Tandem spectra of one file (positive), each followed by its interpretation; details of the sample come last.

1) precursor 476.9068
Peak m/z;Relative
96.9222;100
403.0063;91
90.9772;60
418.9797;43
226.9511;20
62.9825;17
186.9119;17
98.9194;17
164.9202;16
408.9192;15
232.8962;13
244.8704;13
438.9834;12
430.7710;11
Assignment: Reads as inorganic or metal-containing ion. Observed at 0.8 min.

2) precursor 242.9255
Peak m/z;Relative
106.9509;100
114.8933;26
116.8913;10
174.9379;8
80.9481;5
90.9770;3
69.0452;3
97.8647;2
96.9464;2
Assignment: Reads as inorganic or metal-containing ion. Observed at 0.8 min.

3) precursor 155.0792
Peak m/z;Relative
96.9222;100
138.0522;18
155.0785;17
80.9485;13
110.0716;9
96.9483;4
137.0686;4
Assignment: Ion formula probably C5H12N2NaO2+. Much of the strong signal is not assigned to this ion. Observed at 0.8 min.

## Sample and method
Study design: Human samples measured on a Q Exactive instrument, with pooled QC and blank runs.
Run type: pooled QC
Method: Q Exactive
Dataset: data grenoble-08-06-2020-blabla
Keywords: chu
